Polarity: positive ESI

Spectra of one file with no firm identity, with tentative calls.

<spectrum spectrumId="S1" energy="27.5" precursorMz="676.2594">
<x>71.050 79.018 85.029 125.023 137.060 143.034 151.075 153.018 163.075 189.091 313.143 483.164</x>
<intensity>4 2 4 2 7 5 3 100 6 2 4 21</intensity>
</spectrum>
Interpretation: Tentative composition C33H42NO14+. Estimated probability 0.75.

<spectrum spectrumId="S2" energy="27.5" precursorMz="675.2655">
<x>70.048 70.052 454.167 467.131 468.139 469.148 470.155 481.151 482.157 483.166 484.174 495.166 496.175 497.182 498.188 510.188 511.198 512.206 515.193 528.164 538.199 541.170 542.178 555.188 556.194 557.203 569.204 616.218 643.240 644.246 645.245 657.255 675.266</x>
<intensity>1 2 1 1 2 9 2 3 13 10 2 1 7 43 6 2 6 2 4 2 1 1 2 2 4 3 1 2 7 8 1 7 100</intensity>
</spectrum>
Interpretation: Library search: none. Formula candidates: C35H39N4O10+, score 0.34. Precursor loses H2O to 657.255, CH4O to 643.240.

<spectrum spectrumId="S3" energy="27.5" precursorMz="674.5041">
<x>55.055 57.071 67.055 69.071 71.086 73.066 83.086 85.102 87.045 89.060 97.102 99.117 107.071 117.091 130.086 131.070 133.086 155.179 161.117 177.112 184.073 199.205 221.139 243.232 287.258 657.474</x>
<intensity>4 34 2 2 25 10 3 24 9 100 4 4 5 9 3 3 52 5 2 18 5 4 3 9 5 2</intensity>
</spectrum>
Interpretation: [M+NH4]+ of C33H68O12; a weak lead is CCCCCCCCCCCOCCOCCOCCOCCOCCOCCOCCOCCOCCOCCOCCO or something close to it. Estimated probability 0.65.
Possible structures for C33H68O12 [M+NH4]+ (probability): CCCCCCCCCCCOCCOCCOCCOCCOCCOCCOCCOCCOCCOCCOCCO: 0.65; none of these: 0.35

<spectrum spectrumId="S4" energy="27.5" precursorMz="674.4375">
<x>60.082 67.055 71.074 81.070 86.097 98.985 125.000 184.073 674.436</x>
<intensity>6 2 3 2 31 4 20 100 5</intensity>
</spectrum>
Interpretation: Tentative composition C35H65NO9P+. Estimated probability 0.90.

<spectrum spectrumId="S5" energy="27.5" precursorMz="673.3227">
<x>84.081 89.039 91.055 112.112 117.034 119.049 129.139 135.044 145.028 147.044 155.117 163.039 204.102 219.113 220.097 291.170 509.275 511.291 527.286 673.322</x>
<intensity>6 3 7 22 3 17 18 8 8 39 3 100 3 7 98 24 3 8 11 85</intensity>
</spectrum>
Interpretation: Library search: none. Formula candidates: C37H45N4O8+, score 0.11. Fragments with one fitting formula: 129.139 C7H17N2+, 112.112 C7H14N+, 91.055 C7H7+, 84.081 C5H10N+.

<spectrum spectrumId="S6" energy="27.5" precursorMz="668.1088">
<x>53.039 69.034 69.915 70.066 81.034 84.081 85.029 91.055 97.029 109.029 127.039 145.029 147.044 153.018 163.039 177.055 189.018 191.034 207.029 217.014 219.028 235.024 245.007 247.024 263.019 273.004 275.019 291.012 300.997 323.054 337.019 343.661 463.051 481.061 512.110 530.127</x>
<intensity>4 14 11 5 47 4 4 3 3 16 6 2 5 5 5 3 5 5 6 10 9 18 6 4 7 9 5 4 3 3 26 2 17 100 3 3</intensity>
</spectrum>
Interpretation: Likely formula C27H22O19 ([M+NH4]+, ion C27H26NO19+). Class: Tannins. Estimated probability 0.89.

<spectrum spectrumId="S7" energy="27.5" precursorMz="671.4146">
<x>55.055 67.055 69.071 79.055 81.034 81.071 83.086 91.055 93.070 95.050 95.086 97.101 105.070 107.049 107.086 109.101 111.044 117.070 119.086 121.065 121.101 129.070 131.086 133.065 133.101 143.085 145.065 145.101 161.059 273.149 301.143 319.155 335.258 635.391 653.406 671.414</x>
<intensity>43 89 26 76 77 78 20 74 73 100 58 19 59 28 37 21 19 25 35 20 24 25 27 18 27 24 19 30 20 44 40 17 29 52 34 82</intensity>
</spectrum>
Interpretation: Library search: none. No formula scored well. Precursor loses H2O to 653.406. Fragments with one fitting formula: 105.070 C8H9+, 95.086 C7H11+, 95.050 C6H7O+, 93.070 C7H9+, 91.055 C7H7+. Possible markers: 91.055 (benzyl or tropylium).

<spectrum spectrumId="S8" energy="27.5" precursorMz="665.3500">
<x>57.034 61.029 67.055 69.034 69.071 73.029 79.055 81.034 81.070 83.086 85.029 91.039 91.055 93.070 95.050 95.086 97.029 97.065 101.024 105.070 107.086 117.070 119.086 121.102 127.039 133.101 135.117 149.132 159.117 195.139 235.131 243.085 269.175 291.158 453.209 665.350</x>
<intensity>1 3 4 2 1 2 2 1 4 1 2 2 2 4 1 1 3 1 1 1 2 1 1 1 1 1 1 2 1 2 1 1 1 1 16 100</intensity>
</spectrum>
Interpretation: Assigned ions: 453.209 C21H34NaO9+, 93.070 C7H9+, 81.070 C6H9+, 67.055 C5H7+. Likely formula C33H54O12 ([M+Na]+, ion C33H54NaO12+). Estimated probability 0.78.

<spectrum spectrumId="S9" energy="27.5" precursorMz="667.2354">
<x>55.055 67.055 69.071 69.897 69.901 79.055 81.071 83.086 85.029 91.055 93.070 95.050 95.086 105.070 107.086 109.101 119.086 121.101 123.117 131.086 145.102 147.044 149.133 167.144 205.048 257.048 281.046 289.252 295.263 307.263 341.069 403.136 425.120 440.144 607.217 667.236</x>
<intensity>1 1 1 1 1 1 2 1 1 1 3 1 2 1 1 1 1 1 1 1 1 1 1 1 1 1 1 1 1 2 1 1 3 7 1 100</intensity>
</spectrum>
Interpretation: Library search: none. Formula candidates: C33H40NaO13+, score 0.31. Fragments with one fitting formula: 121.101 C9H13+, 105.070 C8H9+, 95.086 C7H11+, 95.050 C6H7O+, 93.070 C7H9+.

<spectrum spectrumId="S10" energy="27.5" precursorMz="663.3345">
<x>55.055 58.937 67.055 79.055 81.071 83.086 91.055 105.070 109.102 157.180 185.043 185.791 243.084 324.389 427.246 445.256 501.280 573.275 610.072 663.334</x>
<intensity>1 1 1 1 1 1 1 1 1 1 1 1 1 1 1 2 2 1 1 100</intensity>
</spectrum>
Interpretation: Tentative composition C33H52NaO12+. Estimated probability 0.75.

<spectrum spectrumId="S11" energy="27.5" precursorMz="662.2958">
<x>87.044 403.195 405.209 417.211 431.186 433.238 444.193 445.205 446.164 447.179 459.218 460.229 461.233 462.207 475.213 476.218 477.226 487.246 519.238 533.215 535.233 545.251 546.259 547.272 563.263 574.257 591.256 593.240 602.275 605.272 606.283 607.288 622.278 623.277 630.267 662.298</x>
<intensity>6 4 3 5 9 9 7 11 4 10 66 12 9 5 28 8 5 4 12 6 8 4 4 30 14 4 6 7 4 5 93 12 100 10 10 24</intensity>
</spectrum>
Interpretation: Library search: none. Formula candidates: C37H44NO10+, score 0.53. Under C37H44NO10+: fragments: 563.263 C33H39O8+, 519.238 C31H35O7+, 475.213 C29H31O6+, 459.218 C29H31O5+. Precursor loses C8H13NO5 to 459.218.

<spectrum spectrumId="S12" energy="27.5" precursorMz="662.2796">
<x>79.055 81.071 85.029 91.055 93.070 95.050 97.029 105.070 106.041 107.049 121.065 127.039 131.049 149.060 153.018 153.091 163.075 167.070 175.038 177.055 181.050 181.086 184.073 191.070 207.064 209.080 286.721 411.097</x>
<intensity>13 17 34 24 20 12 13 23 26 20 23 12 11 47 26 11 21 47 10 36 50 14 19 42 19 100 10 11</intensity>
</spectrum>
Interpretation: Tentative composition C33H44NO13+. Estimated probability 0.73.

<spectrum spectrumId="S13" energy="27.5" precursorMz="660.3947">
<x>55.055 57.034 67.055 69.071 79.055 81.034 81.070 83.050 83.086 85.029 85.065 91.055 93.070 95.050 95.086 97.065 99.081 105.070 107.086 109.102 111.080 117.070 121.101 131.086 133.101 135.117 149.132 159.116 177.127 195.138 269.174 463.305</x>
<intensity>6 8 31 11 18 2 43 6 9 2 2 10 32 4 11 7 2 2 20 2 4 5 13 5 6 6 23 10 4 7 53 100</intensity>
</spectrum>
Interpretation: Main product ions: 463.305 C27H43O6+, 269.174 C15H25O4+, 149.132 C11H17+, 93.070 C7H9+, 81.070 C6H9+, 67.055 C5H7+. Likely formula C33H54O12 ([M+NH4]+, ion C33H58NO12+). Estimated probability 0.81.

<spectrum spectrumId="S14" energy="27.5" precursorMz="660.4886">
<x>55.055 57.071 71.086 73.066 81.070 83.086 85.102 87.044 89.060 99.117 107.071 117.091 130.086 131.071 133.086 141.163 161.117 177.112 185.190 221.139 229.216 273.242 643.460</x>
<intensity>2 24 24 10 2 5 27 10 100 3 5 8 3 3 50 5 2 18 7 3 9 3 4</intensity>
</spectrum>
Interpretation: [M+NH4]+ of C32H66O12; a weak lead is CCCCCCCCCCOCCOCCOCCOCCOCCOCCOCCOCCOCCOCCOCCO or something close to it. Class: Organooxygen compounds. Estimated probability 0.60.
Possible structures for C32H66O12 [M+NH4]+ (probability): CCCCCCCCCCOCCOCCOCCOCCOCCOCCOCCOCCOCCOCCOCCO: 0.60; none of these: 0.40

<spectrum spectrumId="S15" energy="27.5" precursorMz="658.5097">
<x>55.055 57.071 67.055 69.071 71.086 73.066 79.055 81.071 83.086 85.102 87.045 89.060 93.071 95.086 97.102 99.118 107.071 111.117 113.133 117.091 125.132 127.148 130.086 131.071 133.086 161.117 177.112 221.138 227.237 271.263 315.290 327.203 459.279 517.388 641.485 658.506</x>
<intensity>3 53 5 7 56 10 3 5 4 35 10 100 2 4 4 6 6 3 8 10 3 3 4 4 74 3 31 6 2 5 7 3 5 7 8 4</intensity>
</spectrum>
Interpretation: Main product ions: 133.086 C6H13O3+, 89.060 C4H9O2+. [M+NH4]+ of C33H68O11; a weak lead is C13-Alcohol-10-ethoxylate, CCCCCCCCCCCCCOCCOCCOCCOCCOCCOCCOCCOCCOCCOCCO or something close to it. Class: Organooxygen compounds. Estimated probability 0.53.
Possible structures for C33H68O11 [M+NH4]+ (probability): C13-Alcohol-10-ethoxylate, CCCCCCCCCCCCCOCCOCCOCCOCCOCCOCCOCCOCCOCCOCCO: 0.38; CC(C)CCCCCCCCCCOCCOCCOCCOCCOCCOCCOCCOCCOCCOCCO: 0.04; none of these: 0.58

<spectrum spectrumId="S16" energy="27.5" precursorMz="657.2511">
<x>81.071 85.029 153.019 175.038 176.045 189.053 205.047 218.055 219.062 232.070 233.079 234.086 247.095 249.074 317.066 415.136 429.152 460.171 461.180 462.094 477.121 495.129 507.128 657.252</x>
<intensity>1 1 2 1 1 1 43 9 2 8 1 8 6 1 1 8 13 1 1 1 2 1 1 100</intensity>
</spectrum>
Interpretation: Likely formula C32H42O13 ([M+Na]+, ion C32H42NaO13+). Estimated probability 0.84.
Possible structures for C32H42O13 [M+Na]+ (probability): COc1cc(C(O)C(CO)Oc2c(OC)cc(C(O)C(CO)Oc3c(OC)cc(CCCO)cc3OC)cc2OC)ccc1O (in silico): 0.13; none of these: 0.87
